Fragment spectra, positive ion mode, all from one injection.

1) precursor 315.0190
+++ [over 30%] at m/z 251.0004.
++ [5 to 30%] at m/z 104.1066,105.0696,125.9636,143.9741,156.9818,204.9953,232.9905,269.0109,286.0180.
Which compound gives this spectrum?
By mass alone: 105.0696 C8H9+, 104.1066 C5H14NO+. Candidate ion formulas, none certain: C12H12ClN2O4S+ (56% of fragment height). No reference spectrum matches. Eluted at 5.9 min.

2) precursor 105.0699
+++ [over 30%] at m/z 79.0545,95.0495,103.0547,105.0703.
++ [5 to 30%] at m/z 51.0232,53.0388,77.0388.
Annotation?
Composition C8H9+; not identified further. Eluted at 5.9 min.

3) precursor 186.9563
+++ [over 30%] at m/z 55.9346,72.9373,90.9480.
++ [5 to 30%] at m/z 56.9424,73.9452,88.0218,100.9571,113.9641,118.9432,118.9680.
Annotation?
Likely inorganic or metal-containing ion. Eluted at 6.0 min.

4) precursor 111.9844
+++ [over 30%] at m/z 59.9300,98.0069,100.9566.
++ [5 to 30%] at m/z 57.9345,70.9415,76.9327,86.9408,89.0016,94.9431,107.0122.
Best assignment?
Likely inorganic or metal-containing ion. Eluted at 6.0 min.

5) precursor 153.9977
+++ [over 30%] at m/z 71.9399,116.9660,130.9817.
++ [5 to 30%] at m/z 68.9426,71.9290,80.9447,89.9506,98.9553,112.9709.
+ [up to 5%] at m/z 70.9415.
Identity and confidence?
Likely inorganic or metal-containing ion. Eluted at 6.0 min.

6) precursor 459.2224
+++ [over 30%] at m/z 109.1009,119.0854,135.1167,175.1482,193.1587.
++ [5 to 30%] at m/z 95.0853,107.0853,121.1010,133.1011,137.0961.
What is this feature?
[M+H]+ of C22H34O10; a weak lead is CC1=CC(=O)CC(C)(C)C1CCC(C)OC1OC(COC(=O)CC(=O)O)C(O)C(O)C1O or something close to it. Class: Fatty Acyls. Eluted at 6.0 min.
Chance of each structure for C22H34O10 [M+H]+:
- CC1=CC(=O)CC(C)(C)C1CCC(C)OC1OC(COC(=O)CC(=O)O)C(O)C(O)C1O (68%)
- other (32%)
Assigned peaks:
- 193.1587 C13H21O+
- 175.1482 C13H19+
- 137.0961 C9H13O+
- 135.1167 C10H15+
- 133.1011 C10H13+
- 121.1010 C9H13+
- 119.0854 C9H11+
- 109.1009 C8H13+
- 107.0853 C8H11+
- 95.0853 C7H11+

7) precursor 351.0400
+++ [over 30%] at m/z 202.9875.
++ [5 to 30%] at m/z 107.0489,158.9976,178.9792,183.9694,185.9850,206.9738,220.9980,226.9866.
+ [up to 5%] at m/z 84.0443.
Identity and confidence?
By mass alone: 107.0489 C7H7O+. Candidate ion formulas, none certain: C13H11N4O6S+ (93% of fragment height). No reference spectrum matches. Eluted at 6.0 min.

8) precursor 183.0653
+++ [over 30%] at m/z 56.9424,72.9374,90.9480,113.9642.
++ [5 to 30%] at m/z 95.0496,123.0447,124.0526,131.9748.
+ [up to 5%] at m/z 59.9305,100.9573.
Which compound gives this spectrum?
Composition C9H11O4+; not identified further. Some main peaks are unassigned, so the spectrum may be mixed. Eluted at 6.1 min.

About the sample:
Organism or sample type: Piper
Acquired on: Orbitrap ID-X
Study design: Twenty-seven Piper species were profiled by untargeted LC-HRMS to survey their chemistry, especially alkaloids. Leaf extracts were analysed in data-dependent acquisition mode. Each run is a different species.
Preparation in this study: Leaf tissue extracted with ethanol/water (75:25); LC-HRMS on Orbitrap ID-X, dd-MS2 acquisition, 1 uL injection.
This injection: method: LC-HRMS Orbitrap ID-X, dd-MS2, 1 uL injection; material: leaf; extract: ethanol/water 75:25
Study: Piper Plants LC-HRMS Screening
